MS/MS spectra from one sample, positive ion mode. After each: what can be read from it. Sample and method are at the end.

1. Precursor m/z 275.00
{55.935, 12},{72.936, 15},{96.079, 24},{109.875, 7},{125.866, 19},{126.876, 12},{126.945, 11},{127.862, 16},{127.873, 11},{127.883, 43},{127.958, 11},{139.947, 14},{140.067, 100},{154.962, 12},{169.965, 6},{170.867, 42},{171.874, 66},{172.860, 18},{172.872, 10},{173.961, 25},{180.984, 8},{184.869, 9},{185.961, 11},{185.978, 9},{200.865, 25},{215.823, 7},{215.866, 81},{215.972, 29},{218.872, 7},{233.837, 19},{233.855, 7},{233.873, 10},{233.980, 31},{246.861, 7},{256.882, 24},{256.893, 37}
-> Reads as inorganic or metal-containing ion. Confidence 0.80. It comes off at 19.9 min.

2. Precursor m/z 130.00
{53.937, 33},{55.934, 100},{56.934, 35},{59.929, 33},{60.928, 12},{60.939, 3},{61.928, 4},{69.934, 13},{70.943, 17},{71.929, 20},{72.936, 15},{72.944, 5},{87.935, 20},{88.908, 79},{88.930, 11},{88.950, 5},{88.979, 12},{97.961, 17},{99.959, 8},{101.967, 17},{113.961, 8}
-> Reads as inorganic or metal-containing ion. Confidence 0.80. It comes off at 19.7 min.

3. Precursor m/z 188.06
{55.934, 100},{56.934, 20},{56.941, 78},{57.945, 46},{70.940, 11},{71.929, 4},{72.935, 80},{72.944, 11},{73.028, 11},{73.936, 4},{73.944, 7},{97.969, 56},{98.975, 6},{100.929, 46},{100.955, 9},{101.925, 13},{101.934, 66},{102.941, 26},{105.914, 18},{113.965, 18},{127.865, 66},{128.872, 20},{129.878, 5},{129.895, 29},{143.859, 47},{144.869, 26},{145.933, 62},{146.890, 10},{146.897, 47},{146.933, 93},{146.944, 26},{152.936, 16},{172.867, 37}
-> Reads as inorganic or metal-containing ion. A better scan would help confirm this. Confidence 0.78. It comes off at 19.7 min.

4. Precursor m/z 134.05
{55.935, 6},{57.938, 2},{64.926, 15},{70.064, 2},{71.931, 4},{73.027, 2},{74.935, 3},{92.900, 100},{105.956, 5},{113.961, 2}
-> Reads as inorganic or metal-containing ion. Confidence 0.80. It comes off at 19.8 min.

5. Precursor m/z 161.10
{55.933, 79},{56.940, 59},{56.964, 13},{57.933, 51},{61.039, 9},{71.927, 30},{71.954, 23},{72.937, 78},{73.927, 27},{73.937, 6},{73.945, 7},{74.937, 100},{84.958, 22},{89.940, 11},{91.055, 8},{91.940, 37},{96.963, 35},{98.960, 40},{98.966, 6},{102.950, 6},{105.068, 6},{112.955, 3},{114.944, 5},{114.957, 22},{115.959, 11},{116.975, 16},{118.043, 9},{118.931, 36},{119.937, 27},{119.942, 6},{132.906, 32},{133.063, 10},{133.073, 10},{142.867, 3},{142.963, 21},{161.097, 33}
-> Reads as inorganic or metal-containing ion. Confidence 0.80. It comes off at 19.8 min.

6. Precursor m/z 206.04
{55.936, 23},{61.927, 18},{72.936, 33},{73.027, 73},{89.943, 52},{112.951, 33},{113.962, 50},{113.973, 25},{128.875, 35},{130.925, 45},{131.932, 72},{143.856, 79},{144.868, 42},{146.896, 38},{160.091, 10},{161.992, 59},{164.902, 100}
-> Reads as inorganic or metal-containing ion. A better scan would help confirm this. Confidence 0.78. It comes off at 19.8 min.

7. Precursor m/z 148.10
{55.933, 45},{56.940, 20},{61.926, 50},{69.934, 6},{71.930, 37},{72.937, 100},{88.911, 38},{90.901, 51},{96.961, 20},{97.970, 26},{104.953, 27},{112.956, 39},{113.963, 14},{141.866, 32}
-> Reads as inorganic or metal-containing ion. A better scan would help confirm this. Confidence 0.78. It comes off at 19.7 min.

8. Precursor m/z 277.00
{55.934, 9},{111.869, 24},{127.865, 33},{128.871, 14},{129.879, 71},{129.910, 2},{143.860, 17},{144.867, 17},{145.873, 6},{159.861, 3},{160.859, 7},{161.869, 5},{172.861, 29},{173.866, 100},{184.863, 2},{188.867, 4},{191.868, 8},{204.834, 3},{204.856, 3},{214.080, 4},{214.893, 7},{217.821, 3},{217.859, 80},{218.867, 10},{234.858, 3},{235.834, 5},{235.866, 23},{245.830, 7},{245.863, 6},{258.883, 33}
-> Reads as inorganic or metal-containing ion. Confidence 0.80. It comes off at 19.9 min.

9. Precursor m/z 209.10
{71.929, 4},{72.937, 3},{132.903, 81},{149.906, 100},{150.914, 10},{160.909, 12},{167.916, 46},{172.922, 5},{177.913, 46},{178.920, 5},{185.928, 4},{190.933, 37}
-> Reads as inorganic or metal-containing ion. Confidence 0.80. It comes off at 19.8 min.

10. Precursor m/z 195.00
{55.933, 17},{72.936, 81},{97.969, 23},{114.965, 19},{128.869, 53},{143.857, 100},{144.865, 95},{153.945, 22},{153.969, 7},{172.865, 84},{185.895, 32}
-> Reads as inorganic or metal-containing ion. Confidence 0.80. It comes off at 19.9 min.

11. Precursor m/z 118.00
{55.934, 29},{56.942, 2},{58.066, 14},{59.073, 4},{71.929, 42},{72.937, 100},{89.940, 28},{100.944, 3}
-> Reads as inorganic or metal-containing ion. Confidence 0.80. It comes off at 19.7 min.

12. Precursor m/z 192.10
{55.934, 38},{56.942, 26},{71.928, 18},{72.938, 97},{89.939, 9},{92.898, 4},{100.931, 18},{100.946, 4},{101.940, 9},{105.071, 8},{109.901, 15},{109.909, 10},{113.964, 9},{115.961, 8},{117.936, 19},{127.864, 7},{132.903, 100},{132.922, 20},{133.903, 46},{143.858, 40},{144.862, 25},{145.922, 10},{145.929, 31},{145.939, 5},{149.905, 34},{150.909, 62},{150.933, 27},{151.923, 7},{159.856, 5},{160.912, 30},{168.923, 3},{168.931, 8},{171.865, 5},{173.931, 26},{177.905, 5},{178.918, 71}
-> Reads as inorganic or metal-containing ion. A better scan would help confirm this. Confidence 0.78. It comes off at 19.7 min.

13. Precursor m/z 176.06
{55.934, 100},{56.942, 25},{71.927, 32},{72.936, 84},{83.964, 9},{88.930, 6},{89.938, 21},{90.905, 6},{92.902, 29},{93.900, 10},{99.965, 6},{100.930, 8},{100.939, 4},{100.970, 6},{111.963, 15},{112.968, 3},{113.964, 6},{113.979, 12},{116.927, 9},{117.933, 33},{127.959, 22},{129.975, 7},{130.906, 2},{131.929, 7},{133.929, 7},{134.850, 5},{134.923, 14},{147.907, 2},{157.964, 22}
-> Reads as inorganic or metal-containing ion. Confidence 0.80. It comes off at 19.7 min.

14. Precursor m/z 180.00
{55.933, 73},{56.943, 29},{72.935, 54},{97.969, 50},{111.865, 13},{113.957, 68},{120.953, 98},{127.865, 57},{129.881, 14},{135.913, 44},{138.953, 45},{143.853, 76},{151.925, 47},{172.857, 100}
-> Reads as inorganic or metal-containing ion. A better scan would help confirm this. Confidence 0.78. It comes off at 19.8 min.

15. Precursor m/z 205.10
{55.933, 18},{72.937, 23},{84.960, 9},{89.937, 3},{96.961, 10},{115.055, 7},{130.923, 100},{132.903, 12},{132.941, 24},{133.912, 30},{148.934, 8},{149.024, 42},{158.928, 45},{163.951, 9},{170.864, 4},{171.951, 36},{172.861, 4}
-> Reads as inorganic or metal-containing ion. A better scan would help confirm this. Confidence 0.78. It comes off at 19.7 min.

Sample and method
Organism or sample type: Mus musculus
MS platform: ABI Sciex 5600 TripleTOF
Sample metadata: treatment: none (chow diet); material: serum; genotype: Ahr heterozygous (Ahr+/-); chromatography: Reversed phase; ACQUITY UPLC BEH C18 (100 x 2.1mm,1.7um)
Project: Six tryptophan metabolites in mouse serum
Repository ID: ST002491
